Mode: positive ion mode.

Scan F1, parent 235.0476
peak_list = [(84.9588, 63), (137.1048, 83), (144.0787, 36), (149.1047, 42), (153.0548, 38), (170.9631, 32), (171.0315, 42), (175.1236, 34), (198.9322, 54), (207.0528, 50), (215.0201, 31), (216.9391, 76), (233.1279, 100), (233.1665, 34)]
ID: Losses from the precursor: CO to 207.0528, CH2O2 + H2O to 171.0315. Elutes at 125 s.

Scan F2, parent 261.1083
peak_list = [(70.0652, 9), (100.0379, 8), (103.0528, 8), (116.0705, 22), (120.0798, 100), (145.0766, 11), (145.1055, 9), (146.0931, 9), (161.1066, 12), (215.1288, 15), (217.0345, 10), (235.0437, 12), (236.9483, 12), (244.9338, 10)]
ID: Ranked ion formulas (unconfirmed): C10H17N2O6+ (score 0.10, explains 47%). Small ions: 116.0705 C5H10NO2+, 70.0652 C4H8N+. Elutes at 127 s.

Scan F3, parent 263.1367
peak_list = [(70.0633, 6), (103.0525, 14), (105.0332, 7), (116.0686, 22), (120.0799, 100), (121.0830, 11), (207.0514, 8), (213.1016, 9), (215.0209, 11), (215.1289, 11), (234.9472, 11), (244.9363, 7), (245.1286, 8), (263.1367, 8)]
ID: Best ion formula, uncertain: C14H19N2O3+. Class: Carboxylic acids and derivatives. (p = 0.55). Elutes at 129 s.
Annotated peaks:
- 263.1367 precursor
- 245.1286 C14H17N2O2+ loss of H2O
- 213.1016 C13H13N2O+ loss of CH6O2
- 120.0799 C8H10N+
- 105.0332 C7H5O+
- 103.0525 C8H7+
- 70.0633 C4H8N+

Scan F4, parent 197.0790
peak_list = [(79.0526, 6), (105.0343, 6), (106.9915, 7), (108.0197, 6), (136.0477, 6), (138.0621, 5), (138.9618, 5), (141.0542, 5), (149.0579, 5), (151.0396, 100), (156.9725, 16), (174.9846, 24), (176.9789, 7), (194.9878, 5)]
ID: Best ion formula, uncertain: C10H13O4+. (p = 0.64). Elutes at 133 s.
Annotated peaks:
- 151.0396 C8H7O3+ loss of C2H6O
- 149.0579 C9H9O2+ loss of CH4O2
- 141.0542 C7H9O3+ loss of C3H4O
- 105.0343 C7H5O+ loss of C3H8O3
- 79.0526 C6H7+
Structure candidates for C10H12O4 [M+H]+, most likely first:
- 29% Ethyl vanillate, CCOC(=O)c1ccc(O)c(OC)c1
- 71% not listed

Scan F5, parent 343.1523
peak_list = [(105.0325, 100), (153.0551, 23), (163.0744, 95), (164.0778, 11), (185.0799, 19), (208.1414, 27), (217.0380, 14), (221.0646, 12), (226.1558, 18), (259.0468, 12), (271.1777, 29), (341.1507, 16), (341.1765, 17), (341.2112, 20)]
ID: [M+H]+ of C20H22O5; a weak lead is Di(propylene glycol) dibenzoate, CC(COCC(C)OC(=O)c1ccccc1)OC(=O)c1ccccc1 or something close to it. (p = 0.69). Elutes at 134 s.
Annotated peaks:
- 185.0799 C9H13O4+
- 163.0744 C10H11O2+
- 153.0551 C8H9O3+
- 105.0325 C7H5O+
Structure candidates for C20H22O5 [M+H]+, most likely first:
- 45% Di(propylene glycol) dibenzoate, CC(COCC(C)OC(=O)c1ccccc1)OC(=O)c1ccccc1
- 19% 2-(2-benzoyloxypropoxy)propyl benzoate, CC(COC(=O)c1ccccc1)OCC(C)OC(=O)c1ccccc1
- 10% 3-(3-benzoyloxypropoxy)propyl benzoate, O=C(OCCCOCCCOC(=O)c1ccccc1)c1ccccc1
- 3% 3-(2-benzoyloxypropoxy)propyl benzoate, CC(COCCCOC(=O)c1ccccc1)OC(=O)c1ccccc1
- 23% not listed

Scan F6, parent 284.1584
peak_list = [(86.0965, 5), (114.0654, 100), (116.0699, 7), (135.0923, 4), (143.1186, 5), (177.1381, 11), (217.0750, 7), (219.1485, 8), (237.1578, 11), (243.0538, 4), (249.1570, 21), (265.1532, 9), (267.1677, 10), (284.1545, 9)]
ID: Ranked ion formulas (unconfirmed): C13H22N3O4+ (score 0.10, explains 60%). Small ions: 116.0699 C5H10NO2+, 86.0965 C5H12N+. Elutes at 136 s.

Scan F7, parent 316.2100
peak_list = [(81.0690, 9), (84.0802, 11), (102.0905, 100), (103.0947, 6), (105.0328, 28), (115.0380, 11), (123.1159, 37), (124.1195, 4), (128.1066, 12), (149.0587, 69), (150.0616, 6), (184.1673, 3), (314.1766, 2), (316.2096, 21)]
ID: Ion C16H30NO5+, likely [M+H]+ of C16H29NO5; structure open. Class: Fatty Acyls. (p = 0.89). Elutes at 138 s.
Annotated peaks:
- 316.2096 precursor
- 149.0587 C9H9O2+
- 128.1066 C7H14NO+
- 123.1159 C9H15+
- 115.0380 C5H7O3+
- 105.0328 C7H5O+
- 102.0905 C5H12NO+
- 84.0802 C5H10N+
- 81.0690 C6H9+
Structure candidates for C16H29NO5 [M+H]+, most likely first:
- 21% COC(=O)CCC(=O)OCCN1C(C)(C)CC(O)CC1(C)C
- 6% COC(=O)CCC(=O)OC1CC(C)(C)N(CCO)C(C)(C)C1 (in silico)
- 73% not listed

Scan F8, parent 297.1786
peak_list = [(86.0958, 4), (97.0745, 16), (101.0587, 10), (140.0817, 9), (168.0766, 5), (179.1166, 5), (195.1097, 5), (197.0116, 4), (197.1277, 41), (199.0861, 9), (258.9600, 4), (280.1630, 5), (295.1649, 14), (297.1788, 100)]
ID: Ranked ion formulas (unconfirmed): C15H25N2O4+ (score 0.32, explains 76%). Small ions: 86.0958 C5H12N+. Elutes at 139 s.

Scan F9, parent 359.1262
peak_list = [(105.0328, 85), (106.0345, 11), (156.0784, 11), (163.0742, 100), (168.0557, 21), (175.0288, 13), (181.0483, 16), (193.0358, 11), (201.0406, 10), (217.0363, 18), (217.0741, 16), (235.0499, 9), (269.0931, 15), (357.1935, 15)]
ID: Ranked ion formulas (unconfirmed): C18H19N2O6+ (score 0.10, explains 88%). Elutes at 142 s.

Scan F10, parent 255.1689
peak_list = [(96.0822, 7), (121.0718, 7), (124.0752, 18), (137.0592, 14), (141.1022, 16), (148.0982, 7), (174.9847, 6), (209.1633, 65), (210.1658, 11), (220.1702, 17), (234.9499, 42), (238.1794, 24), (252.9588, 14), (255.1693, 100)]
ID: Ion C13H23N2O3+, likely [M+H]+ of C13H22N2O3; structure open. This scan alone may not settle the call. (p = 0.92). Elutes at 142 s.
Annotated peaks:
- 209.1633 C12H21N2O+ loss of CH2O2
- 148.0982 C6H14NO3+
- 141.1022 C7H13N2O+
- 137.0592 C8H9O2+
- 124.0752 C7H10NO+
- 96.0822 C6H10N+

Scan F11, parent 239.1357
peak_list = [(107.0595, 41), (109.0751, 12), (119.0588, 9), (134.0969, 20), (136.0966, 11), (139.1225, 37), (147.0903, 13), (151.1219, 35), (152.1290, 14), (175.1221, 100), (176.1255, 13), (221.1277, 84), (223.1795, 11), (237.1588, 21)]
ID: Ranked ion formulas (unconfirmed): C10H20N2NaO3+ (score 0.09, explains 81%). Small ions: 136.0966 C5H14NO3+, 134.0969 C9H12N+. Elutes at 145 s.

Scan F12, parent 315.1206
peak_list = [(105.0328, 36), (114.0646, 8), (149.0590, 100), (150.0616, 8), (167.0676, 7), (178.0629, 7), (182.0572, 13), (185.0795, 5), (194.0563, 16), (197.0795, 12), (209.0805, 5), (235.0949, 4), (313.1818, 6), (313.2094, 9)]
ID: Tentatively Diethylene glycol dibenzoate, O=C(OCCOCCOC(=O)c1ccccc1)c1ccccc1 (C18H18O5, [M+H]+). (p = 0.51). Elutes at 149 s.
Annotated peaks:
- 235.0949 C13H15O4+ loss of C5H4O
- 209.0805 C11H13O4+
- 197.0795 C10H13O4+
- 185.0795 C9H13O4+
- 149.0590 C9H9O2+
- 105.0328 C7H5O+
Structure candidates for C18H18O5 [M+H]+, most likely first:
- 51% Diethylene glycol dibenzoate, O=C(OCCOCCOC(=O)c1ccccc1)c1ccccc1
- 49% not listed

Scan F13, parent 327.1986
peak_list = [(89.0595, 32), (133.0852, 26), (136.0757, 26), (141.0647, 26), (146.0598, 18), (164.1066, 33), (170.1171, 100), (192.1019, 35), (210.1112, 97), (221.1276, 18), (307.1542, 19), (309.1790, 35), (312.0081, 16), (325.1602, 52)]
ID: Small ions: 89.0595 C4H9O2+. Elutes at 155 s.

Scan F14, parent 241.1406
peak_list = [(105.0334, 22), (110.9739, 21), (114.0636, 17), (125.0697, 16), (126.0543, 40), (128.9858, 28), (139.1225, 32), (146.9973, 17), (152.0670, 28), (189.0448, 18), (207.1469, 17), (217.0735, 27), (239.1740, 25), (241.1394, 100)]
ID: Unknown. Elutes at 159 s.

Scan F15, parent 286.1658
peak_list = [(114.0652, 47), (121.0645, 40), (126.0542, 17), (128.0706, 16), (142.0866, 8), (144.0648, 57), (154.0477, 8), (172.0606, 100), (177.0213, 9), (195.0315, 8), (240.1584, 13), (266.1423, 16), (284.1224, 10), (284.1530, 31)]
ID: Ion C14H24NO5+, likely [M+H]+ of C14H23NO5; structure open. Class: Carboxylic acids and derivatives. This scan alone may not settle the call. (p = 0.89). Elutes at 166 s.
Annotated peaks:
- 240.1584 C13H22NO3+ loss of CH2O2
- 172.0606 C7H10NO4+
- 144.0648 C6H10NO3+
- 142.0866 C7H12NO2+
- 128.0706 C6H10NO2+
- 126.0542 C6H8NO2+
- 121.0645 C8H9O+

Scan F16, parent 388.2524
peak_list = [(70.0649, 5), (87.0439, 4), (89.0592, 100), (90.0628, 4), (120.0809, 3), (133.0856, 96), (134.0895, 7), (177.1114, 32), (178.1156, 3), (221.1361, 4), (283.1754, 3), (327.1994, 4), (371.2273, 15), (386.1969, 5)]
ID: [M+NH4]+ of C16H34O9, probably Octaethylene glycol, OCCOCCOCCOCCOCCOCCOCCOCCO. Class: Organooxygen compounds. (p = 0.87). Elutes at 168 s.
Annotated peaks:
- 371.2273 C16H35O9+ loss of NH3
- 177.1114 C8H17O4+ (piece *CCOCCOCCOCCO)
- 133.0856 C6H13O3+ (piece *CCOCCOCCO)
- 89.0592 C4H9O2+ (piece *CCOCCO)
Structure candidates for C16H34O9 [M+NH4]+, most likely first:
- 87% Octaethylene glycol, OCCOCCOCCOCCOCCOCCOCCOCCO
- 13% not listed

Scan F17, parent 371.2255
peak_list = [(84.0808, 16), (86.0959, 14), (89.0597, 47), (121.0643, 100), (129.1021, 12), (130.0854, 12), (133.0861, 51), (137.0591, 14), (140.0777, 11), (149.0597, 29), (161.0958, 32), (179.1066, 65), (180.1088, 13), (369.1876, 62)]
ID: Small ions: 89.0597 C4H9O2+, 86.0959 C5H12N+, 84.0808 C5H10N+. Elutes at 168 s.

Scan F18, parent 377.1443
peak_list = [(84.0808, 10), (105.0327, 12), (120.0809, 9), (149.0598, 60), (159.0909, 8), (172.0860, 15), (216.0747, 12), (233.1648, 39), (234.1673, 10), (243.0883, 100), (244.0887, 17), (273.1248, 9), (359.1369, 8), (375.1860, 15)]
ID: [M+H]+ of C17H20N4O6, probably Riboflavin, Cc1cc2nc3c(=O)[nH]c(=O)nc-3n(CC(O)C(O)C(O)CO)c2cc1C. (p = 0.80). Elutes at 169 s.
Annotated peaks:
- 359.1369 C17H19N4O5+ loss of H2O
- 273.1248 C15H17N2O3+
- 233.1648 C14H21N2O+
- 216.0747 C11H10N3O2+
- 172.0860 C10H10N3+
- 159.0909 C10H11N2+
- 149.0598 C9H9O2+
- 120.0809 C8H10N+
- 105.0327 C7H5O+
- 84.0808 C5H10N+
Structure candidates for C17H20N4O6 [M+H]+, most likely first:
- 80% Riboflavin, Cc1cc2nc3c(=O)[nH]c(=O)nc-3n(CC(O)C(O)C(O)CO)c2cc1C
- 7% Cc1cc2nc3[nH]c(=O)n(CC(O)C(O)C(O)CO)c(=O)c3nc2cc1C
- 5% Cc1ccc2c(nc3c(=O)[nH]c(=O)nc-3n2CC(O)C(O)C(O)CO)c1C
- 4% Cc1cc2nc(-c3nnco3)c(=O)n(CC(O)C(O)C(O)CO)c2cc1C
- 4% not listed

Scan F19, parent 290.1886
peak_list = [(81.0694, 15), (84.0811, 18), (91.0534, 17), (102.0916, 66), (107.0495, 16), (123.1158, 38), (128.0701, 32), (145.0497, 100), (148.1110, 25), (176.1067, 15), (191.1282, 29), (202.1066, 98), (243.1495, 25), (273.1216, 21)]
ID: Small ions: 84.0811 C5H10N+. Elutes at 173 s.

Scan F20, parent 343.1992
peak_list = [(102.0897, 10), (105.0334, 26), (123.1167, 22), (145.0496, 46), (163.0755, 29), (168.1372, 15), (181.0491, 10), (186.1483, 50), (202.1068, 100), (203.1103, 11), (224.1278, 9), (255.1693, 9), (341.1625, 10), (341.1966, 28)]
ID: No annotation. Elutes at 173 s.

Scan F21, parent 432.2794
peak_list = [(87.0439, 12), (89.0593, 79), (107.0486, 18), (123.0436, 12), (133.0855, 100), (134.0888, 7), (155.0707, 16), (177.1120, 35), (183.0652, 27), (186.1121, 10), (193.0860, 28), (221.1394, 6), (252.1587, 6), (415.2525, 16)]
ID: [M+NH4]+ of C18H38O10, probably Nonaethylene glycol, OCCOCCOCCOCCOCCOCCOCCOCCOCCO. Class: Organooxygen compounds. (p = 0.83). Elutes at 178 s.
Annotated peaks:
- 415.2525 C18H39O10+ loss of NH3
- 221.1394 C10H21O5+ (piece *CCOCCOCCOCCOCCO)
- 193.0860 C11H13O3+
- 186.1121 C9H16NO3+
- 183.0652 C9H11O4+
- 177.1120 C8H17O4+ (piece *CCOCCOCCOCCO)
- 155.0707 C8H11O3+
- 133.0855 C6H13O3+ (piece *CCOCCOCCO)
- 123.0436 C7H7O2+
- 107.0486 C7H7O+
- 89.0593 C4H9O2+ (piece *CCOCCO)
- 87.0439 C4H7O2+
Structure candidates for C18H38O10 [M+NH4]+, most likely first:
- 83% Nonaethylene glycol, OCCOCCOCCOCCOCCOCCOCCOCCOCCO
- 17% not listed

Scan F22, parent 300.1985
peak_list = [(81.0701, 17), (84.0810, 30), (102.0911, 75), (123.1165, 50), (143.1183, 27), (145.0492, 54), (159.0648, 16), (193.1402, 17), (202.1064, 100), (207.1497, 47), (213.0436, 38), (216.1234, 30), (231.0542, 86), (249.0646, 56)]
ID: Small ions: 84.0810 C5H10N+, 81.0701 C6H9+. Elutes at 178 s.

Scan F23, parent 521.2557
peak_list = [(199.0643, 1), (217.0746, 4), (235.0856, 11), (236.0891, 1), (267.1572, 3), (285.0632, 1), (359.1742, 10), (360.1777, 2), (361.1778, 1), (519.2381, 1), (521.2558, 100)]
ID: Composition C22H42NaO12+; not identified further. Another ion of the same compound would help confirm this. Elutes at 185 s.

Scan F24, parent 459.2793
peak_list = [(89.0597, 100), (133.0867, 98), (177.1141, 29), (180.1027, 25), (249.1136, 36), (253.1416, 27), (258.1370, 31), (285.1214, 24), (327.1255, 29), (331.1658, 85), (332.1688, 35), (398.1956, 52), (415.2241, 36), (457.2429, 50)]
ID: Small ions: 89.0597 C4H9O2+. Elutes at 186 s.

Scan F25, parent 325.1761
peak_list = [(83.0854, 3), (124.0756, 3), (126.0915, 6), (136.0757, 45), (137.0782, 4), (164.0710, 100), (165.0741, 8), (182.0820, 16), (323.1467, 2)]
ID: Best ion formula, uncertain: C16H25N2O5+. This spectrum alone may not be enough to confirm it. (p = 0.72). Elutes at 189 s.
Annotated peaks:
- 182.0820 C9H12NO3+
- 164.0710 C9H10NO2+
- 136.0757 C8H10NO+
- 126.0915 C7H12NO+

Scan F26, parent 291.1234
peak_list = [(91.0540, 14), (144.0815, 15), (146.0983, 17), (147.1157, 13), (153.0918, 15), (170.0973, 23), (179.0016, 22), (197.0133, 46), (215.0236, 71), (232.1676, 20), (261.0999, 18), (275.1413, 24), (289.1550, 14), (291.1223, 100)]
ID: Not annotated. Elutes at 192 s.

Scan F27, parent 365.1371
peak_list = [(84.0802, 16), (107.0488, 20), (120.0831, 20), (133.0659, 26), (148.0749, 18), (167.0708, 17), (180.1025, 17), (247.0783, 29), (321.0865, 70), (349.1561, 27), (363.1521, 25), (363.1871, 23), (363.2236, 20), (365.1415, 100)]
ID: Small ions: 84.0802 C5H10N+. Elutes at 194 s.

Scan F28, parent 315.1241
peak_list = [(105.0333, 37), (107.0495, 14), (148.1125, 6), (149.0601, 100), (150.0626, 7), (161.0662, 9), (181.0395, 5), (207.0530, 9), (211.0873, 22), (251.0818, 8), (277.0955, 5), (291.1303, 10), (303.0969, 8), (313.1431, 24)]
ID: Best ion formula, uncertain: C18H19O5+. (p = 0.55). Elutes at 195 s.
Annotated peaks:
- 149.0601 C9H9O2+
- 107.0495 C7H7O+
- 105.0333 C7H5O+
Structure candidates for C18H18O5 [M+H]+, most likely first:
- 23% Diethylene glycol dibenzoate, O=C(OCCOCCOC(=O)c1ccccc1)c1ccccc1
- 77% not listed

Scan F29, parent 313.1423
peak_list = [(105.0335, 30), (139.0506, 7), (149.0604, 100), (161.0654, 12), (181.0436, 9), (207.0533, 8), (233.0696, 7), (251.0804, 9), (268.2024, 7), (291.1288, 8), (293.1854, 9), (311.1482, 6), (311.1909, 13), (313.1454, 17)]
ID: Composition C19H21O4+; not identified further. This scan alone may not settle the call. (p = 0.91). Elutes at 197 s.
Annotated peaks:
- 313.1454 precursor
- 149.0604 C9H9O2+
- 105.0335 C7H5O+

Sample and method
Species: Homo sapiens
MS platform: impact
Sample: material: feces; method: C18 reverse phase, positive ESI, Bruker Maxis Impact; clinical group: type 1 diabetes; extract: methanol-water (1:1)
Study: SEED Grants - - Fecal
